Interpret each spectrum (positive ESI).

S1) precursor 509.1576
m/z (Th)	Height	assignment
281.0790	100.0	C15H14NaO4+
251.0682	50.7	C14H12NaO3+
265.0833	29.4	C15H14NaO3+
299.0894	22.7	C15H16NaO5+
282.0827	17.0
252.0710	9.2
267.0976	9.0
266.0908	5.9
269.0807	4.4	C16H13O4+
Which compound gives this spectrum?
Ion C29H26NaO7+, likely [M+Na]+ of C29H26O7; structure open. This scan alone may not settle the call. It comes off at 6.0 min.

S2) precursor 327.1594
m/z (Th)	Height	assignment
327.1596	100.0	C20H23O4+ (precursor)
239.0705	29.1	C15H11O3+
285.1108	19.5
271.0968	15.8	C16H15O4+
297.1139	13.9	C18H17O4+
255.0657	9.4	C15H11O4+
241.0487	6.3	C14H9O4+
183.0812	6.2	C13H11O+
227.0687	5.4
253.0847	5.3
What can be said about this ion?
Ion C20H23O4+, likely [M+H]+ of C20H22O4; structure open. This scan alone may not settle the call. It comes off at 6.0 min.
Chance of each structure for C20H22O4 [M+H]+: 0.09 Dentatin, C=CC(C)(C)c1c2c(c(OC)c3ccc(=O)oc13)C=CC(C)(C)O2; 0.07 C=CC(C)(C)c1c(OC)c2c(c3ccc(=O)oc13)OC(C)(C)C=C2; 0.84 none of these

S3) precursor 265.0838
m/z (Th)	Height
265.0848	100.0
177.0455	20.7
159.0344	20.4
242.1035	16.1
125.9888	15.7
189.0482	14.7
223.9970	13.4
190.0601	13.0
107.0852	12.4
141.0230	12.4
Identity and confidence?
The ion is C15H14NaO3+. This ion alone may not settle the call. Some main peaks are unassigned, so the spectrum may be mixed. It comes off at 5.9 min.

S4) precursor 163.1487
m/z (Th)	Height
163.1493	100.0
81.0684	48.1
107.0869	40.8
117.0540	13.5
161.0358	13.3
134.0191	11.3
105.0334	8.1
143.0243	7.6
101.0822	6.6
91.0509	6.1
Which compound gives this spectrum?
The ion is C12H19+. This scan alone may not settle the call. It comes off at 6.0 min.

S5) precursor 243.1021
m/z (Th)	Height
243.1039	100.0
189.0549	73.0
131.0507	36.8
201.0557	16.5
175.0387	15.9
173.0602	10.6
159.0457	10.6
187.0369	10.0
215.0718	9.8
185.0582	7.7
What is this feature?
Mass differences fit C2H4 to 215.0718, C3H6 to 201.0557, C5H8 to 175.0387. It comes off at 5.9 min.

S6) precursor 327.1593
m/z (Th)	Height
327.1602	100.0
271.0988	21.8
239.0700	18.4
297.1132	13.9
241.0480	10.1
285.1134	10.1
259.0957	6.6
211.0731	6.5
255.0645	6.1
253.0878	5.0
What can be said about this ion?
The ion is C20H23O4+. This scan alone may not settle the call. It comes off at 6.0 min.

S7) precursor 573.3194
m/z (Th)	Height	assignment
345.2406	100.0	C20H34NaO3+
349.1433	39.4
243.1734	39.0
346.2446	29.8
81.0310	29.4	C3H6NaO+
125.0570	27.3	C5H10NaO2+
183.1002	5.7	C8H16NaO3+
244.1739	5.4
251.0685	5.4	C14H12NaO3+
163.1460	5.2
What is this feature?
Tentative composition C34H46NaO6+. It comes off at 6.0 min.

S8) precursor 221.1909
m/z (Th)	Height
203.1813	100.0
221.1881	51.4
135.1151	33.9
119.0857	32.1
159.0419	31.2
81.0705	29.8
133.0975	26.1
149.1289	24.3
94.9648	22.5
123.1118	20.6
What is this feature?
Mass differences fit H2O to 203.1813. Fragments with one fitting formula: 119.0857 C9H11+, 81.0705 C6H9+. It comes off at 6.1 min.

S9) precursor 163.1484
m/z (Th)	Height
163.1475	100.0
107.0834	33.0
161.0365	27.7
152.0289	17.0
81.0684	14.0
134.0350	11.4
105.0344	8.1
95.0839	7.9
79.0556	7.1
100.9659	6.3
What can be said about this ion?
Tentative composition C12H19+. Some main peaks are unassigned, so the spectrum may be mixed. It comes off at 6.1 min.

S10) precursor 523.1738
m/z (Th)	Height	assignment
265.0851	100.0
281.0793	44.1	C15H14NaO4+
267.0995	16.6	C15H16NaO3+
266.0843	11.7
282.0923	8.6
371.1060	8.4
386.1054	6.4
229.0894	5.2
299.0896	4.9	C15H16NaO5+
257.0280	4.3
Which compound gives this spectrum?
Ion C30H28NaO7+, likely [M+Na]+ of C30H28O7; structure open. This scan alone may not settle the call. It comes off at 6.0 min.

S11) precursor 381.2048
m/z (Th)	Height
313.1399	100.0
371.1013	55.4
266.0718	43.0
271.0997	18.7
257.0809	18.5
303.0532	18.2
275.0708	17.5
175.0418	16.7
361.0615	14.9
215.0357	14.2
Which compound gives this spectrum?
Tentative composition C24H29O4+. This scan alone may not settle the call. Some main peaks are unassigned, so the spectrum may be mixed. It comes off at 5.9 min.

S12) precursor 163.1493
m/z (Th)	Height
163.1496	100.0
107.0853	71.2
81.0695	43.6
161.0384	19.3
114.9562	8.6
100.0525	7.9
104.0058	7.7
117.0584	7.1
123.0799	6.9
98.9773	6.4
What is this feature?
Fragments with one fitting formula: 107.0853 C8H11+, 81.0695 C6H9+. It comes off at 6.1 min.

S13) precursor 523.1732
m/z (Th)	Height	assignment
265.0845	100.0	C15H14NaO3+
281.0774	43.8	C15H14NaO4+
267.1013	26.2	C17H15O3+
266.0876	15.8
299.0874	14.1
283.0959	8.8
371.1022	5.8
141.0220	4.8
280.1313	4.8
175.0424	4.5
Annotation?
Ion C30H28NaO7+, likely [M+Na]+ of C30H28O7; structure open. This scan alone may not settle the call. It comes off at 6.1 min.

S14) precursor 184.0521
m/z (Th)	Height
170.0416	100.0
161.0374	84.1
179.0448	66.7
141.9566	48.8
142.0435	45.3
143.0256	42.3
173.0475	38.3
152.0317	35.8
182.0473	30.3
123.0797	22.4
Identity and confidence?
No confident match or formula. It comes off at 6.0 min.

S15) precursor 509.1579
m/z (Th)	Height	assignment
281.0797	100.0
251.0692	42.3	C14H12NaO3+
265.0851	31.5
299.0908	16.0
282.0837	15.0
269.0804	12.0	C16H13O4+
252.0708	8.2
Identity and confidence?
Ion C29H26NaO7+, likely [M+Na]+ of C29H26O7; structure open. This scan alone may not settle the call. It comes off at 6.0 min.

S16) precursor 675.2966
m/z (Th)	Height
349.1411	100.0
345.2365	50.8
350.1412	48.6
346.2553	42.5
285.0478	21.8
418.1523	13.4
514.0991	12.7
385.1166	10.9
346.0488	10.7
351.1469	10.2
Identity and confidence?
The ion is C40H44NaO8+. This ion alone may not settle the call. Some main peaks are unassigned, so the spectrum may be mixed. It comes off at 6.0 min.

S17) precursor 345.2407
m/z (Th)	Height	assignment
243.1713	100.0	C15H24NaO+
81.0307	70.8	C3H6NaO+
125.0568	62.5	C5H10NaO2+
345.2433	47.2	C20H34NaO3+ (precursor)
203.1812	21.0
95.0826	17.6
261.1904	16.5
107.0868	16.2
262.1891	14.2
118.0791	13.4
What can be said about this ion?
Tentative composition C20H34NaO3+. It comes off at 6.0 min.

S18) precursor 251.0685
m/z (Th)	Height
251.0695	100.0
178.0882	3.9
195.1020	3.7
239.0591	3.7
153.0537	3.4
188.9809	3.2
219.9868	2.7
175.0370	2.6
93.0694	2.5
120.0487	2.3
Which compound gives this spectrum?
The ion is C14H12NaO3+. This ion alone may not settle the call. It comes off at 5.9 min.

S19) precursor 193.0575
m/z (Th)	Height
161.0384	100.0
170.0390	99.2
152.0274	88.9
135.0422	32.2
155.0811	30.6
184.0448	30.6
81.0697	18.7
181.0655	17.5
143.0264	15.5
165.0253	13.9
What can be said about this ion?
Mass differences fit C2H4 to 165.0253. It comes off at 6.1 min.

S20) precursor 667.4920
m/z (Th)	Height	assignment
345.2412	100.0
243.1726	27.9	C15H24NaO+
349.1425	27.6
350.1432	13.2
346.2426	12.7
437.1901	9.1
125.0578	6.9	C5H10NaO2+
141.0249	6.5
121.1027	6.3
204.1828	6.3
Annotation?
Tentative composition C40H68NaO6+. It comes off at 6.1 min.

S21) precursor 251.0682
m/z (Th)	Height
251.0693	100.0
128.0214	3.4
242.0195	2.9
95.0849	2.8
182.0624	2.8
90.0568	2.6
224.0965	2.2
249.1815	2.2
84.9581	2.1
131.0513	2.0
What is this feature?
Tentative composition C14H12NaO3+. May be an in-source fragment. It comes off at 5.9 min.

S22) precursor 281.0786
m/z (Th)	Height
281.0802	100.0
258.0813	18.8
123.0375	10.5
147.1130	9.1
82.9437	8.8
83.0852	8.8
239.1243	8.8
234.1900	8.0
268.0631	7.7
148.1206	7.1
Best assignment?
Tentative composition C15H14NaO4+. May be an in-source fragment. It comes off at 6.0 min.

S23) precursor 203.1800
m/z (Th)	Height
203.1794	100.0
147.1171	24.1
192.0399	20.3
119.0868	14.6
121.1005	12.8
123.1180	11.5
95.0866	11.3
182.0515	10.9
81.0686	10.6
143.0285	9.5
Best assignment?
Tentative composition C15H23+. It comes off at 6.1 min.

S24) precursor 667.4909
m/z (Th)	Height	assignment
345.2397	100.0	C20H34NaO3+
349.1462	45.1
243.1744	36.0	C17H23O+
346.2438	17.6
125.0581	17.1	C5H10NaO2+
437.2056	13.7
81.0296	13.6
163.1467	10.7
107.0846	10.5
338.0397	8.9
Identity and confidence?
Tentative composition C40H68NaO6+. This scan alone may not settle the call. It comes off at 6.1 min.

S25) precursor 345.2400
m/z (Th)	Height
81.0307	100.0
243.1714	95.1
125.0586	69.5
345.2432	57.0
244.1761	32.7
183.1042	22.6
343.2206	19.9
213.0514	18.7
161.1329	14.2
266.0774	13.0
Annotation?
Fragments with one fitting formula: 161.1329 C12H17+. It comes off at 5.9 min.

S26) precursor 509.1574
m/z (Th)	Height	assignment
281.0784	100.0	C15H14NaO4+
251.0684	47.3	C14H12NaO3+
299.0888	25.2	C15H16NaO5+
265.0860	21.3	C17H13O3+
282.0847	13.6
252.0707	9.0
269.0762	8.5
283.0833	6.2
Identity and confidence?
Ion C29H26NaO7+, likely [M+Na]+ of C29H26O7; structure open. This scan alone may not settle the call. It comes off at 5.9 min.

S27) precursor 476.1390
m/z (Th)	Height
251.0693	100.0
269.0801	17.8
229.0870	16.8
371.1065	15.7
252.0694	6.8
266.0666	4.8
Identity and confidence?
Unknown. It comes off at 6.1 min.

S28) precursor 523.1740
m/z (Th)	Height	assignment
265.0833	100.0	C15H14NaO3+
281.0781	47.9	C15H14NaO4+
266.0877	18.3
282.0843	15.0
267.1009	11.7
229.0877	5.8
299.0904	5.5
405.1308	5.3	C22H22NaO6+
491.1464	5.0	C29H24NaO6+
381.1319	4.4
Annotation?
Tentative composition C30H28NaO7+. This scan alone may not settle the call. It comes off at 6.1 min.

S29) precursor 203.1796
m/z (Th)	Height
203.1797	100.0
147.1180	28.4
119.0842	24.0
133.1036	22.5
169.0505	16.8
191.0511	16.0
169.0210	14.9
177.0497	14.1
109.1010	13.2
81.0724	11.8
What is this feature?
Mass differences fit C4H8 to 147.1180. Fragments with one fitting formula: 109.1010 C8H13+. It comes off at 6.1 min.

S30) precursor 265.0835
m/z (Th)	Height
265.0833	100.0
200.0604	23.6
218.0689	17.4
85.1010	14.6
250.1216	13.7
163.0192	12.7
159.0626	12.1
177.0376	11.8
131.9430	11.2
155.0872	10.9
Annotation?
The ion is C15H14NaO3+. This ion alone may not settle the call. It comes off at 5.9 min.

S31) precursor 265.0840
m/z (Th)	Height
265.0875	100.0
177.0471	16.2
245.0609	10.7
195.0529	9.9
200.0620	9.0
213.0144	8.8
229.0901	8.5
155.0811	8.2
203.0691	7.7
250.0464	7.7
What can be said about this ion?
No annotation. It comes off at 5.9 min.

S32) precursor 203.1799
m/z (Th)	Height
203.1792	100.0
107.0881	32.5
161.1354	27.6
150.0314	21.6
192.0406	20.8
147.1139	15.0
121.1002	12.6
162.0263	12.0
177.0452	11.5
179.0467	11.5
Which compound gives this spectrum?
Tentative composition C15H23+. Some main peaks are unassigned, so the spectrum may be mixed. It comes off at 6.0 min.

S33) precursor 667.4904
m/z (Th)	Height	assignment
345.2423	100.0
437.1948	69.5
349.1407	51.6
243.1743	49.5	C17H23O+
346.2448	16.9
81.0314	13.9	C3H6NaO+
125.0563	12.7
203.1823	9.3
295.1041	9.2
350.1443	8.7
What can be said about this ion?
Tentative composition C40H68NaO6+. This scan alone may not settle the call. It comes off at 6.0 min.

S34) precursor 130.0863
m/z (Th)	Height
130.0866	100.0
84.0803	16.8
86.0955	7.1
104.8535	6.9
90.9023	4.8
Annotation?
Ion C6H12NO2+, likely [M+H]+ of C6H11NO2; structure open. It comes off at 5.9 min.

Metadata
MS platform: maXis 4G
Sample metadata: run type: blank; method: maXis 4G LC-MS
Dataset: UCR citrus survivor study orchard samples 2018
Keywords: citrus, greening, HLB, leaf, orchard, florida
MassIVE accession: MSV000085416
